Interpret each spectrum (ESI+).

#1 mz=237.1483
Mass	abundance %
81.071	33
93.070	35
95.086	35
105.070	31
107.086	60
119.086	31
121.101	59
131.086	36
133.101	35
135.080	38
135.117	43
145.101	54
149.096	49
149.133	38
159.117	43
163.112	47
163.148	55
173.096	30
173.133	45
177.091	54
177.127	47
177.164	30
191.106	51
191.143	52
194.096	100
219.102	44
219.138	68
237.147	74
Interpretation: Likely formula C14H20O3 ([M+H]+, ion C14H21O3+). Confidence 0.78. It comes off at 0.4 min.
Peak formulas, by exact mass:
237.147: C14H21O3+ precursor
219.138: C14H19O2+ loss of H2O
191.143: C13H19O+ loss of CH2O2
191.106: C12H15O2+ loss of C2H6O
177.127: C12H17O+ loss of C2H4O2
177.091: C11H13O2+ loss of C3H8O
173.133: C13H17+ loss of CH2O2 + H2O
173.096: C12H13O+ loss of C2H8O2
163.148: C12H19+ loss of C2H2O3
163.112: C11H15O+ loss of C3H6O2
159.117: C12H15+ loss of C2H6O3
149.133: C11H17+ loss of C3H4O3
149.096: C10H13O+ loss of C4H8O2
145.101: C11H13+ loss of C3H8O3
135.117: C10H15+
135.080: C9H11O+
133.101: C10H13+
131.086: C10H11+
121.101: C9H13+
119.086: C9H11+
107.086: C8H11+
105.070: C8H9+
95.086: C7H11+
93.070: C7H9+
81.071: C6H9+

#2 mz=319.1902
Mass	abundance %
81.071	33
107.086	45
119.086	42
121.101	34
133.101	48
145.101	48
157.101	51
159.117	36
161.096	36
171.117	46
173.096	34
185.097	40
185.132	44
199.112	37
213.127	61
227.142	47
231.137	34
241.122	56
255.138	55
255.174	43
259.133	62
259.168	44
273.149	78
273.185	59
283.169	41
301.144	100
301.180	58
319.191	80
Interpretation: Composition C19H27O4+; not identified further. Confidence 1.00. It comes off at 0.6 min.
Peak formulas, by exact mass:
319.191: C19H27O4+ precursor
301.180: C19H25O3+ loss of H2O
283.169: C19H23O2+ loss of 2 H2O
273.185: C18H25O2+ loss of CH2O2
273.149: C17H21O3+ loss of C2H6O
259.133: C16H19O3+ loss of C3H8O
255.174: C18H23O+ loss of CH2O2 + H2O
255.138: C17H19O2+ loss of C2H8O2
241.122: C16H17O2+ loss of C3H10O2
231.137: C15H19O2+ loss of C4H8O2
227.142: C16H19O+ loss of C3H8O3
213.127: C15H17O+
199.112: C14H15O+
185.132: C14H17+
185.097: C13H13O+
173.096: C12H13O+
171.117: C13H15+
161.096: C11H13O+
159.117: C12H15+
157.101: C12H13+
145.101: C11H13+
133.101: C10H13+
121.101: C9H13+
119.086: C9H11+
107.086: C8H11+
81.071: C6H9+

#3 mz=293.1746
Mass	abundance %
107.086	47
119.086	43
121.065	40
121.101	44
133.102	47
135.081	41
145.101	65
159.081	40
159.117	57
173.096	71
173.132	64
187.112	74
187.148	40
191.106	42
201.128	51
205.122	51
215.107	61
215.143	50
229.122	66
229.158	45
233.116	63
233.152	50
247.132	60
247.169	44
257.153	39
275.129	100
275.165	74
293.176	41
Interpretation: Composition C17H25O4+; not identified further. Confidence 1.00. It comes off at 0.8 min.
Peak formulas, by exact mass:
293.176: C17H25O4+ precursor
275.165: C17H23O3+ loss of H2O
257.153: C17H21O2+ loss of 2 H2O
247.169: C16H23O2+ loss of CH2O2
229.122: C15H17O2+ loss of C2H8O2
215.143: C15H19O+ loss of C2H6O3
215.107: C14H15O2+ loss of C3H10O2
205.122: C13H17O2+ loss of C4H8O2
201.128: C14H17O+ loss of C3H8O3
191.106: C12H15O2+
187.148: C14H19+
187.112: C13H15O+
173.132: C13H17+
173.096: C12H13O+
159.117: C12H15+
159.081: C11H11O+
145.101: C11H13+
135.081: C9H11O+
133.102: C10H13+
121.101: C9H13+
121.065: C8H9O+
119.086: C9H11+
107.086: C8H11+

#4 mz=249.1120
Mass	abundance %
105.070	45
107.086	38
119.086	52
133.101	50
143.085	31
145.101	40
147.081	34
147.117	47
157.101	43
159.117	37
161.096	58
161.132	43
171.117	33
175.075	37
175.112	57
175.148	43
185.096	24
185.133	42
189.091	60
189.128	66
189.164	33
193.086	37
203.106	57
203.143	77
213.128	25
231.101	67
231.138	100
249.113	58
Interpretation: Composition C14H17O4+; not identified further. Confidence 0.97. It comes off at 0.8 min.
Peak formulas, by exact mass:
249.113: C14H17O4+ precursor
231.101: C14H15O3+ loss of H2O
203.106: C13H15O2+ loss of CH2O2
193.086: C11H13O3+ loss of C3H4O
189.091: C12H13O2+ loss of C2H4O2
185.096: C13H13O+ loss of CH2O2 + H2O
175.112: C12H15O+ loss of C2H2O3
175.075: C11H11O2+ loss of C3H6O2
171.117: C13H15+ loss of CH2O4
161.132: C12H17+ loss of C2O4
161.096: C11H13O+ loss of C3H4O3
159.117: C12H15+ loss of C2H2O4
157.101: C12H13+ loss of C2H4O4
147.117: C11H15+
147.081: C10H11O+
145.101: C11H13+
143.085: C11H11+
133.101: C10H13+
119.086: C9H11+
107.086: C8H11+
105.070: C8H9+

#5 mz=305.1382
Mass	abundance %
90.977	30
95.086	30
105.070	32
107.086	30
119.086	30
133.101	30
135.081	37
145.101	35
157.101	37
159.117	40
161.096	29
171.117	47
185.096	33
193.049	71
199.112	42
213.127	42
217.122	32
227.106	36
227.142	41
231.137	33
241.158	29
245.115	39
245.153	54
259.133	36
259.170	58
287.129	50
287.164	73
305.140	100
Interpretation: Ion formula probably C17H21O5+. The call may need more than this one scan. Confidence 0.83. It comes off at 0.9 min.
Peak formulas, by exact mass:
305.140: C17H21O5+ precursor
287.129: C17H19O4+ loss of H2O
259.133: C16H19O3+ loss of CH2O2
231.137: C15H19O2+ loss of C2H2O3
227.142: C16H19O+ loss of CH2O4
227.106: C15H15O2+ loss of C2H6O3
217.122: C14H17O2+ loss of C3H4O3
213.127: C15H17O+ loss of C2H4O4
199.112: C14H15O+
193.049: C10H9O4+
185.096: C13H13O+
171.117: C13H15+
161.096: C11H13O+
159.117: C12H15+
157.101: C12H13+
145.101: C11H13+
135.081: C9H11O+
133.101: C10H13+
119.086: C9H11+
107.086: C8H11+
105.070: C8H9+
95.086: C7H11+

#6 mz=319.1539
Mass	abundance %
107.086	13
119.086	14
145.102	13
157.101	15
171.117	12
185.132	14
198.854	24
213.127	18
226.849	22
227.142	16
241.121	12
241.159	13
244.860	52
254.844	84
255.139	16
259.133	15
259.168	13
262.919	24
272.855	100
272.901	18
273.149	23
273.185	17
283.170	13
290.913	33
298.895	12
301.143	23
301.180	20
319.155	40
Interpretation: Ion formula probably C18H23O5+. The call may need more than this one scan. Much of the strong signal is not assigned to this ion. It comes off at 1.0 min.

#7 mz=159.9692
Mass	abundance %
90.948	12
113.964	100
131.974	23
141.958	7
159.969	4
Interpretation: Reads as inorganic or metal-containing ion. Confidence 0.80. It comes off at 1.0 min.

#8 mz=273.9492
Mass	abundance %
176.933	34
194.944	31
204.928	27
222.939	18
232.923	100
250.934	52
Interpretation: Reads as inorganic or metal-containing ion. Confidence 0.80. It comes off at 1.0 min.

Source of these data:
Source given for the study: environmental samples
Instrument: Q Exactive
Preparation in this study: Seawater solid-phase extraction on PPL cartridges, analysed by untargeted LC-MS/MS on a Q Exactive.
Material: coastal sea water DOM
Extract: PPL solid-phase extraction
Data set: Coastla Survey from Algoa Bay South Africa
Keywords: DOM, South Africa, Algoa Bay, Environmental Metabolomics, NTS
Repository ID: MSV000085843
